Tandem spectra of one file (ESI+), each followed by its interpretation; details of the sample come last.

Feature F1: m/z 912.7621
strong (>30%): 601.517 [C39H69O4+] 603.532 [C39H71O4+] 912.761 [C57H102NO7+ precursor]
medium (5-30%): 575.503 [C37H67O4+] 577.517 [C37H69O4+] 613.480 [C39H65O5+] 625.520 [C41H69O4+] 895.734
weak (<5%): 339.288 [C21H39O3+] 599.498
-> Tentative composition C57H102NO7+. It comes off at 9.8 min.

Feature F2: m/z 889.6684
strong (>30%): 889.667 [C55H94KO6+ precursor]
medium (5-30%): 601.519 [C39H69O4+] 602.520 [C41H71K+•]
weak (<5%): 575.498 [C39H68K+] 576.505 [C39H69K+•] 589.476 [C39H66KO+] 603.534 [C39H71O4+] 604.535 [C41H73K+•] 872.729 887.012
-> Tentative composition C55H94KO6+. It comes off at 9.9 min.

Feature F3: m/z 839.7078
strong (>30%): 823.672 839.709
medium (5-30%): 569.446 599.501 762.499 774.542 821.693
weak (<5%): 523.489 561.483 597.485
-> Tentative composition C54H95O6+. Another ion of the same compound would help confirm this. It comes off at 9.9 min.

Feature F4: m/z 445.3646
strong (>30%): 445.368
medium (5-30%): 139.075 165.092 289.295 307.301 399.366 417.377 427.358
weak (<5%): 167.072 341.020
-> Ion formula C29H49O3+; adduct and structure open. A better scan would help confirm this. It comes off at 10.1 min.

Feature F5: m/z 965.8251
strong (>30%): 880.742 [C56H98NO6+ (loss of C5H11N)] 965.825 [C61H109N2O6+ precursor]
weak (<5%): 59.065 879.740
-> Tentative composition C61H109N2O6+. Another ion of the same compound would help confirm this. It comes off at 10.4 min.

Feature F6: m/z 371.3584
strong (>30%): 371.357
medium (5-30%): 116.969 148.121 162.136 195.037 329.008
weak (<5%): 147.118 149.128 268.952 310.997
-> By mass alone: 149.128 C6H17N2O2+, 147.118 C11H15+. Formula: undetermined. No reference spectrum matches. It comes off at 10.5 min.

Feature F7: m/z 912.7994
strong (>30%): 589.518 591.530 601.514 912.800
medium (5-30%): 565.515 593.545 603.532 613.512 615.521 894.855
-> Ion formula C58H106NO6+; adduct and structure open. It comes off at 10.5 min.

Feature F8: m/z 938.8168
strong (>30%): 938.812 [C60H108NO6+ precursor]
medium (5-30%): 577.513 591.532 [C38H71O4+] 603.524 [C38H69NO4+•] 617.545 625.515 627.534 [C41H71O4+] 639.533 [C42H71O4+] 653.545
weak (<5%): 921.777
-> Ion formula C60H108NO6+; adduct and structure open. Likely class: Glycerolipids. It comes off at 10.5 min.

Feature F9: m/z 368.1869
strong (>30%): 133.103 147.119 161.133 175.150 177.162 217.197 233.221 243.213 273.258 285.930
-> Tentative composition C22H26NO4+. A better scan would help confirm this. Much of the strong signal is not assigned to this ion. It comes off at 10.7 min.

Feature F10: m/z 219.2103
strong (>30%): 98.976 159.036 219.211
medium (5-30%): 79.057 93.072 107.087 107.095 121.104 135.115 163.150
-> Tentative composition C16H27+. A better scan would help confirm this. It comes off at 10.7 min.

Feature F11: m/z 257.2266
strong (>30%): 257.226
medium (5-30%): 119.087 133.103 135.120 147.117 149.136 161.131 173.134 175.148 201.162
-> Ion formula C19H29+; adduct and structure open. A better scan would help confirm this. It comes off at 10.7 min.

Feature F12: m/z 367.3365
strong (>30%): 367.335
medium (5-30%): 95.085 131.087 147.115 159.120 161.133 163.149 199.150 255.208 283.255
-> Ion formula C27H43+; adduct and structure open. A better scan would help confirm this. It comes off at 10.7 min.

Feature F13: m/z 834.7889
strong (>30%): 537.524 [C35H69O3+] 561.519 834.789 [C53H104NO5+ precursor]
medium (5-30%): 184.073 [C9H12O4+•] 535.510 [C35H67O3+] 563.551 575.500 577.526 589.553 [C39H73O3+] 817.765 [C53H101O5+ (loss of NH3)]
-> Tentative composition C53H104NO5+. A better scan would help confirm this. It comes off at 10.8 min.

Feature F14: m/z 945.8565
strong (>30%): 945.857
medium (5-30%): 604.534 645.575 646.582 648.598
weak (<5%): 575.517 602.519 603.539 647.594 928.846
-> Ion formula C59H113N2O6+; adduct and structure open. Another ion of the same compound would help confirm this. It comes off at 10.9 min.

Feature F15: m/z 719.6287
strong (>30%): 369.352 [C27H45+] 719.633 [C49H83O3+ precursor]
medium (5-30%): 189.169 659.613 [C47H79O+ (loss of C2H4O2)]
weak (<5%): 135.113 243.208 305.243 631.476 658.604 673.589 [C47H77O2+ (loss of C2H6O)]
-> Tentatively CCCCCc1oc(CCCCCCCCCCC(=O)OC2CCC3(C)C(=CCC4C3CCC3(C)C(C(C)CCCC(C)C)CCC43)C2)c(C)c1C or a related isomer (C49H82O3, [M+H]+). Likely class: Steroids and steroid derivatives. A better scan would help confirm this. It comes off at 10.9 min.
Candidates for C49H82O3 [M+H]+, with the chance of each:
  CCCCCc1oc(CCCCCCCCCCC(=O)OC2CCC3(C)C(=CCC4C3CCC3(C)C(C(C)CCCC(C)C)CCC43)C2)c(C)c1C, p=15%
  CCCc1oc(CCCCCCCCCCCCC(=O)OC2CCC3(C)C(=CCC4C3CCC3(C)C(C(C)CCCC(C)C)CCC43)C2)c(C)c1C, p=11%
  none of these, p=74%

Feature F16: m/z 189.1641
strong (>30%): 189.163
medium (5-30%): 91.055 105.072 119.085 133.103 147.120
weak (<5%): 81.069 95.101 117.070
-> Tentative composition C14H21+. Possibly formed in the source. It comes off at 10.9 min.

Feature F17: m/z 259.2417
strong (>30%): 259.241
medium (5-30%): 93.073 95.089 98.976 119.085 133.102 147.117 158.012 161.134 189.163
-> Tentative composition C19H31+. A better scan would help confirm this. It comes off at 10.9 min.

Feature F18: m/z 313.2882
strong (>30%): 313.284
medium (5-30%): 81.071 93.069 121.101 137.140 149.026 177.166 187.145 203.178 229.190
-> By mass alone: 121.101 C9H13+. Formula: undetermined. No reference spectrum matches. It comes off at 10.9 min.

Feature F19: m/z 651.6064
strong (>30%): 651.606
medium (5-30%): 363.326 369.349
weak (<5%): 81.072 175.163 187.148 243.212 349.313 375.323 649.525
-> Tentative composition C45H79O2+. A better scan would help confirm this. It comes off at 10.9 min.

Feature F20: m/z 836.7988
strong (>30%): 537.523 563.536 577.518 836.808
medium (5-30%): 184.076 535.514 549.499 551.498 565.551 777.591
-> Ion formula C53H106NO5+; adduct and structure open. A better scan would help confirm this. It comes off at 11.0 min.

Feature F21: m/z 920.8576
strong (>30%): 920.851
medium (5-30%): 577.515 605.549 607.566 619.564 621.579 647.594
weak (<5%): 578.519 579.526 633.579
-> Tentative composition C58H112NO6+. It comes off at 11.0 min.

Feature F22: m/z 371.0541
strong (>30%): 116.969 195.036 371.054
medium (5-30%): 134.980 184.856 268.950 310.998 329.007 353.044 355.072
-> Likely metal adduct ion. It comes off at 11.3 min.

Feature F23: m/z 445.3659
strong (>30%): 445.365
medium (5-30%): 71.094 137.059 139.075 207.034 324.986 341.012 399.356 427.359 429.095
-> Likely siloxane background ion. It comes off at 11.3 min.

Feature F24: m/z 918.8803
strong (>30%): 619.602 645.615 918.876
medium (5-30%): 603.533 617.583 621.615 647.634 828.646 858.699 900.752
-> Formula: undetermined. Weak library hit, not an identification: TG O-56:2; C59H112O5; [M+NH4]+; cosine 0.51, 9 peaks. It comes off at 11.4 min.

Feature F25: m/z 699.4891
strong (>30%): 699.490 [C37H73NaO8P+ precursor]
medium (5-30%): 579.535 [C35H72NaO4+] 601.515 [C37H70NaO4+ (loss of H3PO4)]
weak (<5%): 253.253 [C17H33O+] 429.228 606.717 639.159 639.308
-> Likely formula C37H73O8P ([M+Na]+, ion C37H73NaO8P+). Likely class: Glycerophospholipids. It comes off at 11.5 min.

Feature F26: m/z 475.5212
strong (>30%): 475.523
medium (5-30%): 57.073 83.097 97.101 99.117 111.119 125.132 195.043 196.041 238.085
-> By mass alone: 125.132 C9H17+, 99.117 C7H15+, 97.101 C7H13+. Formula: undetermined. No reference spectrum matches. It comes off at 11.7 min.

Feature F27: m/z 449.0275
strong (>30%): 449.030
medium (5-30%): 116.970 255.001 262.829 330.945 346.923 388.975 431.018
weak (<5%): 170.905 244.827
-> Likely inorganic or metal-containing ion. It comes off at 12.9 min.

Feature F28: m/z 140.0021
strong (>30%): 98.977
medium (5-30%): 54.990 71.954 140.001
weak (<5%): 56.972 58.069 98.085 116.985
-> Likely inorganic or metal-containing ion. It comes off at 13.1 min.

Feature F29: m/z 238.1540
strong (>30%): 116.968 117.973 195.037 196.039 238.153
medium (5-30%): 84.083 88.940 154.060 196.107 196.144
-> Tentative composition C12H20N3O2+. Another ion of the same compound would help confirm this. Much of the strong signal is not assigned to this ion. It comes off at 13.2 min.

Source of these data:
Sample origin: Homo sapiens
Material: plasma
Method: QTOF positive mode
Study: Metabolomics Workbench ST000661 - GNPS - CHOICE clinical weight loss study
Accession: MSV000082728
